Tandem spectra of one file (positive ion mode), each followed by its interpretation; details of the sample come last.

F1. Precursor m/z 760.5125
69.0695, 1000 (C5H9+); 57.0696, 811 (C4H9+); 81.0690, 658 (C6H9+); 67.0534, 632 (C5H7+); 71.0860, 597 (C5H11+); 55.0553, 589; 95.0841, 564; 96.0885, 447; 137.1332, 333 (C10H17+); 85.1002, 299; 107.0857, 297 (C8H11+); 94.0736, 293; 110.1033, 292; 109.1004, 288 (C8H13+)
Assignment: Likely formula C40H71O10P ([M+NH4]+, ion C40H75NO10P+). Likely class: Glycerophospholipids. Elutes at 446 s.

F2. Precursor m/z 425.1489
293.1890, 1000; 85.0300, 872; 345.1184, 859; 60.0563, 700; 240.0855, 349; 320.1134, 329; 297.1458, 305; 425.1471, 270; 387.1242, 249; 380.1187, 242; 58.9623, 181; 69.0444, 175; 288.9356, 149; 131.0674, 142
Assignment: Ion formula probably C19H31KO6P+. This ion alone may not settle the call. Elutes at 451 s.

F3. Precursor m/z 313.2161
130.0770, 1000 (C10H10+•); 146.1059, 982; 91.0537, 970 (C7H7+); 55.0549, 962 (C4H7+); 97.0648, 958 (C6H9O+); 115.0545, 948 (C9H7+ (loss of C12H22O2)); 129.0704, 760 (C10H9+ (loss of C11H20O2)); 145.1008, 676 (C11H13+ (loss of C10H16O2)); 151.0540, 668 (C12H7+ (loss of C9H22O2)); 154.0764, 655; 53.0387, 651 (C4H5+); 69.0340, 604 (C4H5O+); 128.0618, 590 (C10H8+•); 183.1163, 523 (C14H15+ (loss of C7H14O2))
Assignment: Likely formula C21H28O2 ([M+H]+, ion C21H29O2+). Elutes at 448 s.

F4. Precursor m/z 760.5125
81.0709, 1000 (C6H9+); 57.0708, 840 (C4H9+); 69.0706, 539 (C5H9+); 67.0551, 522 (C5H7+); 95.0862, 473 (C7H11+); 55.0552, 400 (C4H7+); 83.0844, 247; 85.1013, 239 (C6H13+); 71.0856, 223 (C5H11+); 184.0747, 222; 79.0541, 214 (C6H7+); 96.0875, 189; 53.0386, 187 (C4H5+); 93.0712, 173
Assignment: Likely formula C40H74NO10P ([M+H]+, ion C40H75NO10P+). Likely class: Glycerophospholipids. A better scan would help confirm this. Elutes at 451 s.

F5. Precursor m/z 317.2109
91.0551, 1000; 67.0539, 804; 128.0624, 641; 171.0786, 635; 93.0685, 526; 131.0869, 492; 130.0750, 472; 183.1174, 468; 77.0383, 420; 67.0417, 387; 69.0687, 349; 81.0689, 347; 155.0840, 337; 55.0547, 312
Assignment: Likely formula C20H28O3 ([M+H]+, ion C20H29O3+). Elutes at 441 s.

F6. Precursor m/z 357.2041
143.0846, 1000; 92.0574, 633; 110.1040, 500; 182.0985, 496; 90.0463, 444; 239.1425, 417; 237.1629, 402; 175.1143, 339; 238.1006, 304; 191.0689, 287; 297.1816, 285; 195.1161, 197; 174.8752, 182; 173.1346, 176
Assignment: Ion formula probably C20H30NaO4+. A better scan would help confirm this. Elutes at 442 s.

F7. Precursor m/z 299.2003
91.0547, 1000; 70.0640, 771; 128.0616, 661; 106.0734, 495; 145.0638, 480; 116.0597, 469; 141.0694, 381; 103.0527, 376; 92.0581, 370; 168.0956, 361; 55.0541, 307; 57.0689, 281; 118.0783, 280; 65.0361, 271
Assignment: Low-mass fragments fit 91.0547 C7H7+, 55.0541 C4H7+. Possible markers: 91.0547 (benzyl or tropylium). No formula scored well. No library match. Elutes at 453 s.

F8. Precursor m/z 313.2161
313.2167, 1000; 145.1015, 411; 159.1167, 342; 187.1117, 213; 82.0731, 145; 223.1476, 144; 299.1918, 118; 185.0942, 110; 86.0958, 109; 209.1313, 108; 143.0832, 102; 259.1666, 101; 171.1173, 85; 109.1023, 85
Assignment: Low-mass fragments fit 171.1173 C13H15+, 159.1167 C12H15+, 145.1015 C11H13+. No formula scored well. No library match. Elutes at 447 s.

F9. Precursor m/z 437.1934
119.0475, 1000 (C6H8NaO+); 85.0125, 880; 57.0337, 752 (C3H5O+); 81.0691, 631 (C6H9+); 53.0403, 508; 221.0860, 460; 91.0541, 247 (C7H7+); 145.0141, 229 (C5H5O5+); 168.0848, 165
Assignment: Ion formula probably C24H30NaO6+. Elutes at 442 s.
Candidates for C24H30O6 [M+Na]+, with the chance of each: Eplerenone, COC(=O)C1CC2=CC(=O)CCC2(C)C23OC2CC2(C)C(CCC24CCC(=O)O4)C13 (0.30) | other (0.70)

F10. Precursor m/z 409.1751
72.0804, 1000 (C4H10N+); 409.1755, 691 (precursor); 58.0652, 401 (C3H8N+); 55.0543, 395 (C4H7+); 322.3091, 348; 83.0484, 272 (C5H7O+); 57.0695, 258 (C4H9+); 238.1057, 223 (C10H17NNaO4+ (loss of C11H9NO)); 155.0119, 217; 84.0820, 167; 141.0497, 98 (C2H9N2O5+); 144.9384, 61; 121.1033, 58; 275.8092, 55
Assignment: Ion formula probably C21H26N2NaO5+. This ion alone may not settle the call. Elutes at 445 s.

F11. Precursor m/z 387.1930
57.0706, 1000 (C4H9+); 175.0157, 819 (C6H8O4P+); 71.0496, 312 (C4H7O+); 83.0489, 224 (C5H7O+); 176.0193, 197; 77.0389, 185 (C6H5+); 91.0550, 137 (C7H7+); 129.0703, 128 (C10H9+); 210.1021, 127; 147.1163, 125 (C11H15+); 187.1133, 104; 147.0807, 102 (C10H11O+); 73.0298, 91; 211.1115, 83 (C15H15O+ (loss of C4H17O5P))
Assignment: Likely formula C19H31O6P ([M+H]+, ion C19H32O6P+). Elutes at 449 s.
Candidates for C19H31O6P [M+H]+, with the chance of each: CC(C)(C)c1ccc(OP2(=O)OCC(CO)(CO)CO2)c(C(C)(C)C)c1 (in silico) (0.17) | other (0.83)

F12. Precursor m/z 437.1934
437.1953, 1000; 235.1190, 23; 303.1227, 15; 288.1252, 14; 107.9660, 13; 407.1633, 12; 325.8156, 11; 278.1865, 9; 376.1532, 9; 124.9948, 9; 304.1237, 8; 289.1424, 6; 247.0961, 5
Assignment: Ion formula probably C24H30NaO6+. A better scan would help confirm this. Elutes at 450 s.

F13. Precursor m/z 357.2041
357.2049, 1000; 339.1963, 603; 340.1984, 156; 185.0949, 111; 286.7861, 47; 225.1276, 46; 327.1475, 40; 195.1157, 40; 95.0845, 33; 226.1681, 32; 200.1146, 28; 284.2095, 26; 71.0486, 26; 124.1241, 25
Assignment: Ion formula probably C20H30NaO4+. A better scan would help confirm this. Elutes at 450 s.

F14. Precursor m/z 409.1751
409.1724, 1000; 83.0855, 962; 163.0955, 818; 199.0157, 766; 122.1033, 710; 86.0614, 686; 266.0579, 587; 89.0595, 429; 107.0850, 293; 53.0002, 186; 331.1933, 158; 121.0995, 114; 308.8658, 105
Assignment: Ion formula probably C21H26N2NaO5+. This ion alone may not settle the call. Elutes at 447 s.

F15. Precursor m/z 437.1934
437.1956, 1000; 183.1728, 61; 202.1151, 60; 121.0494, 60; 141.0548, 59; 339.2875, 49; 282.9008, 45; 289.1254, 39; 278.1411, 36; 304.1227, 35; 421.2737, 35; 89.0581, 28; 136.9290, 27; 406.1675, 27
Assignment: Ion formula probably C24H30NaO6+. A better scan would help confirm this. Elutes at 452 s.

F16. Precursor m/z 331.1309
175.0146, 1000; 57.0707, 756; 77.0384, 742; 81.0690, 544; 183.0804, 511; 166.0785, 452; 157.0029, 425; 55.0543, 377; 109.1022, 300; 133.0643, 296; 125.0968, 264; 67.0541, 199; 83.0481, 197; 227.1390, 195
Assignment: Low-mass fragments fit 77.0384 C6H5+, 67.0541 C5H7+, 55.0543 C4H7+. No formula scored well. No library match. Elutes at 448 s.

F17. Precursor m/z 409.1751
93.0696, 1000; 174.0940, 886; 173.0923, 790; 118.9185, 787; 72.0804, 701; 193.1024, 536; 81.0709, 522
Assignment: Low-mass fragments fit 173.0923 C7H13N2O3+, 93.0696 C7H9+, 72.0804 C4H10N+. No formula scored well. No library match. Elutes at 451 s.

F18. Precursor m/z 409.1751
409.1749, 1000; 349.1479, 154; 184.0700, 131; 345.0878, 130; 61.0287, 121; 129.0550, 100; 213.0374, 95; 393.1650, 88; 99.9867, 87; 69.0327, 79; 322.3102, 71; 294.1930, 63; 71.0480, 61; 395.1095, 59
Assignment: Low-mass fragments fit 129.0550 C6H9O3+, 61.0287 C2H5O2+. No formula scored well. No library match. Elutes at 453 s.

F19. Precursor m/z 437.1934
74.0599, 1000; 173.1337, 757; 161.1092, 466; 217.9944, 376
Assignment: Ion formula probably C24H30NaO6+. A better scan would help confirm this. Some main peaks are unassigned, so the spectrum may be mixed. Elutes at 452 s.

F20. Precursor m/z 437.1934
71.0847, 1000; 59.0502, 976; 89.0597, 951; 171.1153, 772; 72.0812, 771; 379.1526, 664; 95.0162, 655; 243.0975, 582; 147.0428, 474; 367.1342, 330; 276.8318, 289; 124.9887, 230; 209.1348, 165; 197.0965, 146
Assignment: Ion formula probably C24H30NaO6+. A better scan would help confirm this. Elutes at 452 s.

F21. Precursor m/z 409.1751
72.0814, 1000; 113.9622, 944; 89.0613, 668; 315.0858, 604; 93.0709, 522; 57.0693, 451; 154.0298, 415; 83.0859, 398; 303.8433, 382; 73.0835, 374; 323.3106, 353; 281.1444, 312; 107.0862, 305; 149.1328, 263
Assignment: Low-mass fragments fit 149.1328 C11H17+, 83.0859 C6H11+. No formula scored well. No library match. Elutes at 443 s.

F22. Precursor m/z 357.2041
185.0957, 1000 (C13H13O+ (loss of C7H17NaO3)); 143.0874, 611; 142.0784, 277 (C11H10+•); 159.1165, 248 (C12H15+ (loss of C8H15NaO4)); 171.0801, 242 (C12H11O+ (loss of C8H19NaO3)); 121.1012, 212 (C9H13+); 199.1122, 193 (C14H15O+ (loss of C6H15NaO3)); 238.1376, 172; 109.1005, 153 (C8H13+); 129.0705, 147 (C10H9+); 81.0715, 130; 308.1821, 130; 339.1971, 129; 186.1006, 128
Assignment: Likely formula C20H30O4 ([M+Na]+, ion C20H30NaO4+). A better scan would help confirm this. Elutes at 450 s.

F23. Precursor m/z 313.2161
119.0853, 1000 (C9H11+ (loss of C12H18O2)); 55.0547, 890 (C4H7+); 128.0618, 844 (C10H8+•); 79.0540, 655 (C6H7+); 143.0860, 655 (C11H11+ (loss of C10H18O2)); 105.0716, 558; 167.0867, 555; 155.0849, 539 (C12H11+ (loss of C9H18O2)); 104.0624, 522 (C8H8+•); 115.0536, 521 (C9H7+ (loss of C12H22O2)); 141.0700, 486 (C11H9+ (loss of C10H20O2)); 77.0398, 417; 145.1017, 397 (C11H13+ (loss of C10H16O2)); 67.0533, 390
Assignment: Likely formula C21H28O2 ([M+H]+, ion C21H29O2+). Elutes at 442 s.

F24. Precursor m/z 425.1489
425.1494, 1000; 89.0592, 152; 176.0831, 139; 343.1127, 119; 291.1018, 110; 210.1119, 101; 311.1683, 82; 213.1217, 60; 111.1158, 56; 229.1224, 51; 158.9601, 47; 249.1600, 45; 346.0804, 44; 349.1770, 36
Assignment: Ion formula probably C19H31KO6P+. This ion alone may not settle the call. Elutes at 449 s.

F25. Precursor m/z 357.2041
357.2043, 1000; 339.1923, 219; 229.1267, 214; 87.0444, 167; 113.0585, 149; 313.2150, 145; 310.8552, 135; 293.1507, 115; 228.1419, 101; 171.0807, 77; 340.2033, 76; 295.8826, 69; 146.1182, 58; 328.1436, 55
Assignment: Ion formula probably C20H30NaO4+. A better scan would help confirm this. Elutes at 442 s.

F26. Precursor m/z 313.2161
313.2159, 1000 (precursor); 159.1173, 450 (C12H15+ (loss of C9H14O2)); 145.1006, 118 (C11H13+ (loss of C10H16O2)); 135.1172, 99 (C10H15+ (loss of C11H14O2)); 160.1192, 86; 171.1182, 61; 109.1002, 61; 211.1455, 50; 71.0872, 48; 187.1136, 47; 96.0894, 42; 107.0863, 37 (C8H11+); 298.1909, 36; 118.0723, 32
Assignment: Ion formula probably C21H29O2+. Elutes at 443 s.

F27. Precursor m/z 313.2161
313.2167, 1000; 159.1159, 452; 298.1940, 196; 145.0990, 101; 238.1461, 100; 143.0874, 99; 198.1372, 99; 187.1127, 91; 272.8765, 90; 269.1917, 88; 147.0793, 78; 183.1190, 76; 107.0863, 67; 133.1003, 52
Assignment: Ion formula probably C21H29O2+. Elutes at 441 s.

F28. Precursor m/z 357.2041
128.0625, 1000 (C10H8+•); 142.0780, 918 (C11H10+•); 143.0858, 568 (C11H11+); 115.0527, 426; 129.0700, 374 (C10H9+); 93.0699, 369 (C7H9+); 155.0856, 301 (C12H11+); 170.0737, 287; 181.0978, 232; 95.0846, 231; 127.0541, 216 (C10H7+); 157.1009, 216 (C12H13+); 193.0979, 214; 185.0956, 199 (C13H13O+ (loss of C7H17NaO3))
Assignment: Ion formula probably C20H30NaO4+. Elutes at 450 s.

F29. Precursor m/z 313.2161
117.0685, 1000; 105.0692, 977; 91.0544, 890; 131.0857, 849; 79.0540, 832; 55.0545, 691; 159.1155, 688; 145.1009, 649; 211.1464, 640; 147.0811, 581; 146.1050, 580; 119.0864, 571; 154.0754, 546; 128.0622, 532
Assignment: Ion formula C21H29O2+; adduct and structure open. Elutes at 448 s.

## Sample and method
Species: Tolypocladium inflatum
MS platform: 6545 Q-TOF LC/MS
Preparation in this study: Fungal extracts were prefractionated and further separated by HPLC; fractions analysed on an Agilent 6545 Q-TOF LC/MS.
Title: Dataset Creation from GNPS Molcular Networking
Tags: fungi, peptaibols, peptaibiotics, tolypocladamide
